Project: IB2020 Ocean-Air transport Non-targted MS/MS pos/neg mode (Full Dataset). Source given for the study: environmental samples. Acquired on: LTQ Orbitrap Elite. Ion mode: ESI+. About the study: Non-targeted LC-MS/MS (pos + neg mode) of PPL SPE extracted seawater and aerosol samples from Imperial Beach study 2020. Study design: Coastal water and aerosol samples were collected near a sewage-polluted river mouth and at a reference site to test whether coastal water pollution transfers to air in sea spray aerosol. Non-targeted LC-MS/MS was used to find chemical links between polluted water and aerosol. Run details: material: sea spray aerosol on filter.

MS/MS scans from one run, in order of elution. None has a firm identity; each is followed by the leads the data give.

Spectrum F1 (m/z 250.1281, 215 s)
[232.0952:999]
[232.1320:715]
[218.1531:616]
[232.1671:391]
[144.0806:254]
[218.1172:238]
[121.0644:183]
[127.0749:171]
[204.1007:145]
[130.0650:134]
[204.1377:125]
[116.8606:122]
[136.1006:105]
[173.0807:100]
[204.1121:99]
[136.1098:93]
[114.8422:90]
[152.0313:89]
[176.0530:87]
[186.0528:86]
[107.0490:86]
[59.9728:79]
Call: Composition C10H20NO6+; not identified further. This scan alone may not settle the call.

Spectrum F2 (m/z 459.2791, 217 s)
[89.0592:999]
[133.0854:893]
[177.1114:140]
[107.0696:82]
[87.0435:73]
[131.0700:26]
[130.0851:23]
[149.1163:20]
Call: Peaks explained: 177.1114 C8H17O4+, 133.0854 C6H13O3+, 89.0592 C4H9O2+. Likely decaethylene glycol, OCCOCCOCCOCCOCCOCCOCCOCCOCCOCCO (C20H42O11, [M+H]+). Class: Organooxygen compounds.
Chance of each structure for C20H42O11 [M+H]+: decaethylene glycol, OCCOCCOCCOCCOCCOCCOCCOCCOCCOCCO, p=0.72; other, p=0.28

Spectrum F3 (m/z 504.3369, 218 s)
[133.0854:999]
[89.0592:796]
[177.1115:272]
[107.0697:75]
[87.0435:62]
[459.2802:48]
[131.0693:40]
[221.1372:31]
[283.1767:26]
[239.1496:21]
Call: Assigned ions: 177.1115 C8H17O4+, 133.0854 C6H13O3+, 131.0693 C6H11O3+, 107.0697 C4H11O3+, 89.0592 C4H9O2+, 87.0435 C4H7O2+. [M+NH4]+ of C22H46O11; best candidate, uncertain: CCOCCOCCOCCOCCOCCOCCOCCOCCOCCOCCO. Class: Organooxygen compounds.
Chance of each structure for C22H46O11 [M+NH4]+: CCOCCOCCOCCOCCOCCOCCOCCOCCOCCOCCO, p=0.64; OCCOCCOCCOCCOCCCCOCCOCCOCCOCCOCCO, p=0.03; other, p=0.33
